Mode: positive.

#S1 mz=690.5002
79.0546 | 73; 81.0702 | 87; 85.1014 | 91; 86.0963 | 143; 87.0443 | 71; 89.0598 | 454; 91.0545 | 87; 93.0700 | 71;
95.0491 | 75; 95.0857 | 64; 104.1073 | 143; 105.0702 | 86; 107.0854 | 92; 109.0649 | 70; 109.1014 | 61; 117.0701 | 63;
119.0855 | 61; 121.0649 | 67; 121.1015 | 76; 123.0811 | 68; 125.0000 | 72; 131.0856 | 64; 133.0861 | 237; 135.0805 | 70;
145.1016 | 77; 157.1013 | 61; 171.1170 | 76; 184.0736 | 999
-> Small ions: 171.1170 C13H15+, 157.1013 C12H13+, 145.1016 C11H13+, 135.0805 C9H11O+, 133.0861 C6H13O3+, 131.0856 C10H11+, 123.0811 C8H11O+, 121.1015 C9H13+, 121.0649 C8H9O+, 119.0855 C9H11+, 117.0701 C9H9+, 109.1014 C8H13+, 109.0649 C7H9O+, 107.0854 C8H11+, 105.0702 C8H9+, 104.1073 C5H14NO+, 95.0857 C7H11+, 95.0491 C6H7O+, 93.0700 C7H9+, 91.0545 C7H7+, 89.0598 C4H9O2+, 87.0443 C4H7O2+, 86.0963 C5H12N+, 85.1014 C6H13+, 81.0702 C6H9+, 79.0546 C6H7+. Commonly read as 133.0861 (polyethylene glycol unit), 89.0598 (polyethylene glycol unit), though other structures fit. RT = 590 s

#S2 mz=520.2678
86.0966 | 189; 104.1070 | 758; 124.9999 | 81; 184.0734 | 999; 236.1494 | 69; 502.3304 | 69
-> Best ion formula, uncertain: C24H43NO9P+. This ion alone may not settle the call. RT = 590 s.
Annotated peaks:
236.1494 C10H22NO5+
184.0734 C5H15NO4P+
124.9999 C2H6O4P+
104.1070 C5H14NO+
86.0966 C5H12N+

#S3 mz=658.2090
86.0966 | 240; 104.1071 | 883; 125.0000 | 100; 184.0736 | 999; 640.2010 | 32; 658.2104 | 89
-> Small ions: 104.1071 C5H14NO+, 86.0966 C5H12N+. Commonly read as 104.1071 (choline), though other structures fit. RT = 591 s

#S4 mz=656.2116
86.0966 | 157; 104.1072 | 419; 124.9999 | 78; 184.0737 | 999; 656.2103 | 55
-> Small ions: 104.1072 C5H14NO+, 86.0966 C5H12N+. Commonly read as 104.1072 (choline), though other structures fit. Candidate ion formulas, none certain: C34H35NNaO11+ (97% of fragment height); C30H39ClNO13+ (97% of fragment height). RT = 591 s

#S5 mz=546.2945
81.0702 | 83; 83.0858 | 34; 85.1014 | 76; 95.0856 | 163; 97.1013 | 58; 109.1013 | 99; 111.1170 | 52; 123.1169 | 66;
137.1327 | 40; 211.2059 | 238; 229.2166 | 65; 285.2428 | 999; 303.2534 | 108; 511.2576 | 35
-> Tentatively the lipid SQMG 14:0 (C23H44O11S, [M+NH4]+). RT = 592 s.
Annotated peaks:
303.2534 C17H35O4+
285.2428 C17H33O3+
229.2166 C14H29O2+
211.2059 C14H27O+
137.1327 C10H17+
123.1169 C9H15+
111.1170 C8H15+
109.1013 C8H13+
97.1013 C7H13+
95.0856 C7H11+
85.1014 C6H13+
81.0702 C6H9+

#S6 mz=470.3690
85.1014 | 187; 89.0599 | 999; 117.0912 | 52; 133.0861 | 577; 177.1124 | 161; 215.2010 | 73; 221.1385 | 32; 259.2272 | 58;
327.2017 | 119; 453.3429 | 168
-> Tentatively CCCCCCCCCOCCOCCOCCOCCOCCOCCOCCO (C23H48O8, [M+NH4]+). Class: Organooxygen compounds. RT = 593 s.
Annotated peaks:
453.3429 C23H49O8+ (loss of NH3)
327.2017 C14H31O8+
215.2010 C13H27O2+
177.1124 C8H17O4+
133.0861 C6H13O3+
117.0912 C6H13O2+
89.0599 C4H9O2+
85.1014 C6H13+
Structure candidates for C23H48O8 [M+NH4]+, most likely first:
CCCCCCCCCOCCOCCOCCOCCOCCOCCOCCO: 0.62
none of these: 0.38

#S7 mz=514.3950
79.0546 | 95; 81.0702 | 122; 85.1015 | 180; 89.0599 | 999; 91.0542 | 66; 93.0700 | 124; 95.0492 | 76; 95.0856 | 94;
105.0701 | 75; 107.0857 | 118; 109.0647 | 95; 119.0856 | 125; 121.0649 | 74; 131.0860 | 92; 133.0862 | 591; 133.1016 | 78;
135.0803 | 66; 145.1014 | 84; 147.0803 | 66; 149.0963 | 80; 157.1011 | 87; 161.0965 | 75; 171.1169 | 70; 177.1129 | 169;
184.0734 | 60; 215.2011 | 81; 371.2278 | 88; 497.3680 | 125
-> Tentatively CCCCCCCCCOCCOCCOCCOCCOCCOCCOCCOCCO or a related isomer (C25H52O9, [M+NH4]+). Class: Organooxygen compounds. RT = 593 s.
Annotated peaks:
497.3680 C25H53O9+ (loss of NH3)
371.2278 C16H35O9+
215.2011 C13H27O2+
177.1129 C8H17O4+
171.1169 C13H15+
161.0965 C11H13O+
157.1011 C12H13+
149.0963 C10H13O+
147.0803 C10H11O+
145.1014 C11H13+
135.0803 C9H11O+
133.1016 C10H13+
133.0862 C6H13O3+
131.0860 C10H11+
121.0649 C8H9O+
119.0856 C9H11+
109.0647 C7H9O+
107.0857 C8H11+
105.0701 C8H9+
95.0856 C7H11+
95.0492 C6H7O+
93.0700 C7H9+
91.0542 C7H7+
89.0599 C4H9O2+
85.1015 C6H13+
81.0702 C6H9+
79.0546 C6H7+
Structure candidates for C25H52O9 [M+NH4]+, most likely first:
CCCCCCCCCOCCOCCOCCOCCOCCOCCOCCOCCO: 0.27
none of these: 0.73

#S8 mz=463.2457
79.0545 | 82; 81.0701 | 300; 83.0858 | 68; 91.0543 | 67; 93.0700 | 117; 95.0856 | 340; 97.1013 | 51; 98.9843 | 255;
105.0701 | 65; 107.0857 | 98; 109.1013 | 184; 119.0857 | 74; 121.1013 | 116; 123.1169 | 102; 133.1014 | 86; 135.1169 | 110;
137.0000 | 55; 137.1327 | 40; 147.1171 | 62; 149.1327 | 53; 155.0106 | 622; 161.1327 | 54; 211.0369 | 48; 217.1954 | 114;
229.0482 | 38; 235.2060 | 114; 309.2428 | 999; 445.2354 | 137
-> Best ion formula, uncertain: C22H40O8P+. RT = 594 s.
Annotated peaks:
445.2354 C22H38O7P+ (loss of H2O)
309.2428 C19H33O3+
235.2060 C16H27O+
217.1954 C16H25+
211.0369 C6H12O6P+
161.1327 C12H17+
155.0106 C3H8O5P+
149.1327 C11H17+
147.1171 C11H15+
137.1327 C10H17+
137.0000 C3H6O4P+
135.1169 C10H15+
133.1014 C10H13+
123.1169 C9H15+
121.1013 C9H13+
119.0857 C9H11+
109.1013 C8H13+
107.0857 C8H11+
105.0701 C8H9+
98.9843 H4O4P+
97.1013 C7H13+
95.0856 C7H11+
93.0700 C7H9+
91.0543 C7H7+
83.0858 C6H11+
81.0701 C6H9+
79.0545 C6H7+

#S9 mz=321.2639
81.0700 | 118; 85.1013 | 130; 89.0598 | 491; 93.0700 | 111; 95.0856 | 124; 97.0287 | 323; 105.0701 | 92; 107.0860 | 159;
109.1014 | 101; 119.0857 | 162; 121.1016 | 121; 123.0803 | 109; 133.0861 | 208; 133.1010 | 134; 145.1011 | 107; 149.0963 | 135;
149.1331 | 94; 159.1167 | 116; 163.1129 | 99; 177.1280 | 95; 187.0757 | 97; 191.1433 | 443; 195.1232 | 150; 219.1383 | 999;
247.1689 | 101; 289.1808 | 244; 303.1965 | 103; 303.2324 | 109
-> C17H37O5+; most likely C17H36O5 as [M+H]+. No structure assigned. Class: Organooxygen compounds. This scan alone may not settle the call. RT = 596 s.
Annotated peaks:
195.1232 C8H19O5+
163.1129 C11H15O+
159.1167 C12H15+
149.1331 C11H17+
149.0963 C10H13O+
145.1011 C11H13+
133.1010 C10H13+
123.0803 C8H11O+
121.1016 C9H13+
119.0857 C9H11+
109.1014 C8H13+
107.0860 C8H11+
105.0701 C8H9+
97.0287 C5H5O2+
95.0856 C7H11+
93.0700 C7H9+
85.1013 C6H13+
81.0700 C6H9+
Structure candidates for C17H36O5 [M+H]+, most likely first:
2-[2-[2-(2-nonoxyethoxy)ethoxy]ethoxy]ethanol, CCCCCCCCCOCCOCCOCCOCCO: 0.24
none of these: 0.76

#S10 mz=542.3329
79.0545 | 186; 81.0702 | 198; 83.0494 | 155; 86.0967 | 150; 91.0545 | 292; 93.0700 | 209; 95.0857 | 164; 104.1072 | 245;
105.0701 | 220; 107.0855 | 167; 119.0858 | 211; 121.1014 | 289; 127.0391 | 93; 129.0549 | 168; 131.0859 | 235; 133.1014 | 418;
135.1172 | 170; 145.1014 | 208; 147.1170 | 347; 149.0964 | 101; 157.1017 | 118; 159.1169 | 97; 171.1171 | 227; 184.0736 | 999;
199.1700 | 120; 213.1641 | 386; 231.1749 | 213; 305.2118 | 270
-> Small ions: 171.1171 C13H15+, 159.1169 C12H15+, 157.1017 C12H13+, 149.0964 C10H13O+, 147.1170 C11H15+, 145.1014 C11H13+, 135.1172 C10H15+, 133.1014 C10H13+, 131.0859 C10H11+, 129.0549 C6H9O3+, 127.0391 C6H7O3+, 121.1014 C9H13+, 119.0858 C9H11+, 107.0855 C8H11+, 105.0701 C8H9+, 104.1072 C5H14NO+, 95.0857 C7H11+, 93.0700 C7H9+, 91.0545 C7H7+, 86.0967 C5H12N+, 83.0494 C5H7O+, 81.0702 C6H9+, 79.0545 C6H7+. Commonly read as 104.1072 (choline), 91.0545 (benzyl or tropylium), though other structures fit. RT = 596 s

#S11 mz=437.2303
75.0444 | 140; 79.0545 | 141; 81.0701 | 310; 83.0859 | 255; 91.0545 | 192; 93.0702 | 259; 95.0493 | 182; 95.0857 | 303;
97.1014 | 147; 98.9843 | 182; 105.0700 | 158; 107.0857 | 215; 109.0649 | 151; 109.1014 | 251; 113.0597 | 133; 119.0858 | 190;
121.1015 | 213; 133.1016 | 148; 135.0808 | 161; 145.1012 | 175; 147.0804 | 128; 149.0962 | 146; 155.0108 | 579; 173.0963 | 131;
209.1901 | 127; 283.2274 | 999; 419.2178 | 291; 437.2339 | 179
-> Best ion formula, uncertain: C20H38O8P+. This ion alone may not settle the call. RT = 597 s.
Annotated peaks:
437.2339 precursor
283.2274 C17H31O3+
209.1901 C14H25O+
173.0963 C12H13O+
155.0108 C3H8O5P+
149.0962 C10H13O+
147.0804 C10H11O+
145.1012 C11H13+
135.0808 C9H11O+
133.1016 C10H13+
121.1015 C9H13+
119.0858 C9H11+
113.0597 C6H9O2+
109.1014 C8H13+
109.0649 C7H9O+
107.0857 C8H11+
105.0700 C8H9+
98.9843 H4O4P+
97.1014 C7H13+
95.0857 C7H11+
95.0493 C6H7O+
93.0702 C7H9+
91.0545 C7H7+
83.0859 C6H11+
81.0701 C6H9+
79.0545 C6H7+
75.0444 C3H7O2+

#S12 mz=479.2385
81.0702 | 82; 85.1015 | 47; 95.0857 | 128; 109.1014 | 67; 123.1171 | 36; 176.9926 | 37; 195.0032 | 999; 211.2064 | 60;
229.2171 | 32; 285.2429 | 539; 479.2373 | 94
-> Tentatively the lipid LPG 14:0 (C20H41O9P, [M+Na]+). RT = 599 s.
Annotated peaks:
479.2373 precursor
285.2429 C17H33O3+
211.2064 C14H27O+
195.0032 C3H9NaO6P+
109.1014 C8H13+
95.0857 C7H11+
85.1015 C6H13+
81.0702 C6H9+

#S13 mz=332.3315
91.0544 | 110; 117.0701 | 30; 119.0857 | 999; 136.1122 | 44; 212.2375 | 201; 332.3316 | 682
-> [M]+ of C23H42N; probably dodecyl-[(4-ethylphenyl)methyl]-dimethylazanium, CCCCCCCCCCCC[N+](C)(C)Cc1ccc(CC)cc1 or a near isomer. Class: Benzene and substituted derivatives. RT = 599 s.
Annotated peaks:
332.3316 precursor
212.2375 C14H30N+
136.1122 C9H14N+
119.0857 C9H11+
91.0544 C7H7+
Structure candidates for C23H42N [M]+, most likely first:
dodecyl-[(4-ethylphenyl)methyl]-dimethylazanium, CCCCCCCCCCCC[N+](C)(C)Cc1ccc(CC)cc1: 0.71
none of these: 0.29

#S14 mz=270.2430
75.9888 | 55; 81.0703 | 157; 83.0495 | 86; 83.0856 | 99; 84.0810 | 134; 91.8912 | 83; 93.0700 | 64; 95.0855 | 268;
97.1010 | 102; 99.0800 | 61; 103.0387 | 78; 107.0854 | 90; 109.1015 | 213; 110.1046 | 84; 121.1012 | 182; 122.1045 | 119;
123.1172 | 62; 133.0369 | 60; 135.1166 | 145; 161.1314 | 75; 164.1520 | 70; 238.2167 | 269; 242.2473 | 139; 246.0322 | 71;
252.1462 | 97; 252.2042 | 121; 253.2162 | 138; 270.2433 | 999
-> C16H32NO2+; most likely C16H31NO2 as [M+H]+. No structure assigned. RT = 602 s.
Annotated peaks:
270.2433 precursor
253.2162 C16H29O2+ (loss of NH3)
242.2473 C15H32NO+ (loss of CO)
238.2167 C15H28NO+ (loss of CH4O)
135.1166 C10H15+
123.1172 C9H15+
121.1012 C9H13+
109.1015 C8H13+
107.0854 C8H11+
99.0800 C6H11O+
97.1010 C7H13+
95.0855 C7H11+
93.0700 C7H9+
84.0810 C5H10N+
83.0856 C6H11+
83.0495 C5H7O+
81.0703 C6H9+

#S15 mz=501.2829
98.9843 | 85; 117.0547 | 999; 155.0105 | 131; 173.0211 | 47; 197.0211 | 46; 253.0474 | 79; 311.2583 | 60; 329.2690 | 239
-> Tentatively the lipid LPG 16:0;O (C22H45O10P, [M+H]+). RT = 604 s.
Annotated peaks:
329.2690 C19H37O4+
311.2583 C19H35O3+
253.0474 C8H14O7P+
197.0211 C5H10O6P+
173.0211 C3H10O6P+
155.0105 C3H8O5P+
117.0547 C5H9O3+
98.9843 H4O4P+

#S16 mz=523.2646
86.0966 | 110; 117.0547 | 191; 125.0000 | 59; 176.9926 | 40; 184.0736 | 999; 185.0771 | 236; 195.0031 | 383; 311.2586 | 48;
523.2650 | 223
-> Small ions: 117.0547 C5H9O3+, 86.0966 C5H12N+. RT = 604 s

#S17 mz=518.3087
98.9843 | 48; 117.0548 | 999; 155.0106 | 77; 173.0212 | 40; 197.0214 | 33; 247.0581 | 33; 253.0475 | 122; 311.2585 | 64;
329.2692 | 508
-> Tentatively the lipid LPG 16:0;O (C22H45O10P, [M+NH4]+). RT = 604 s.
Annotated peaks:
329.2692 C19H37O4+
311.2585 C19H35O3+
253.0475 C8H14O7P+
173.0212 C3H10O6P+
155.0106 C3H8O5P+
117.0548 C5H9O3+
98.9843 H4O4P+

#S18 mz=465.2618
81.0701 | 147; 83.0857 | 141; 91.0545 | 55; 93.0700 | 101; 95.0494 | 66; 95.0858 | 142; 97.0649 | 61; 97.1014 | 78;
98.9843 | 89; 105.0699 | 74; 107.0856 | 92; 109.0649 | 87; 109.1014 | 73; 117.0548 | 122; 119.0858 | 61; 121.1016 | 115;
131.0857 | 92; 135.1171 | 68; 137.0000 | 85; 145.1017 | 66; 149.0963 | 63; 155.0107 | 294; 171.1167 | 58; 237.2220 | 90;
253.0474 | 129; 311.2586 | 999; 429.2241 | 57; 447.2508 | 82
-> Best ion formula, uncertain: C22H42O8P+. This scan alone may not settle the call. RT = 605 s.
Annotated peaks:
447.2508 C22H40O7P+ (loss of H2O)
311.2586 C19H35O3+
253.0474 C8H14O7P+
237.2220 C16H29O+
171.1167 C13H15+
155.0107 C3H8O5P+
149.0963 C10H13O+
145.1017 C11H13+
137.0000 C3H6O4P+
135.1171 C10H15+
131.0857 C10H11+
121.1016 C9H13+
119.0858 C9H11+
117.0548 C5H9O3+
109.1014 C8H13+
109.0649 C7H9O+
107.0856 C8H11+
105.0699 C8H9+
98.9843 H4O4P+
97.1014 C7H13+
97.0649 C6H9O+
95.0858 C7H11+
95.0494 C6H7O+
93.0700 C7H9+
91.0545 C7H7+
83.0857 C6H11+
81.0701 C6H9+

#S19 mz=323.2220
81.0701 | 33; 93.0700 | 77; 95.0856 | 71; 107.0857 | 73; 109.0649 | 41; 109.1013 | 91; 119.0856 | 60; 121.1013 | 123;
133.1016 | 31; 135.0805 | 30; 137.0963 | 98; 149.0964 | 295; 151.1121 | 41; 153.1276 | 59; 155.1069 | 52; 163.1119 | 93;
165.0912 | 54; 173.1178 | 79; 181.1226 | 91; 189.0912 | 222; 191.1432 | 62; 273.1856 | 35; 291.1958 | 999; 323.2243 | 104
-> Tentatively the lipid FA 18:4;O2 methyl ester (C19H30O4, [M+H]+). RT = 605 s.
Annotated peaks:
323.2243 precursor
291.1958 C18H27O3+ (loss of CH4O)
191.1432 C13H19O+
181.1226 C11H17O2+
173.1178 C9H17O3+
165.0912 C10H13O2+
163.1119 C11H15O+
155.1069 C9H15O2+
153.1276 C10H17O+
151.1121 C10H15O+
149.0964 C10H13O+
137.0963 C9H13O+
121.1013 C9H13+
119.0856 C9H11+
109.1013 C8H13+
109.0649 C7H9O+
107.0857 C8H11+
95.0856 C7H11+
93.0700 C7H9+

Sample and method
Source given for the study: Ocean Environmental Samples
MS platform: Q Exactive
Sample: method: Q Exactive
Study: 220420 EcoHABMBARI0421 EnvMetabOrbi
Repository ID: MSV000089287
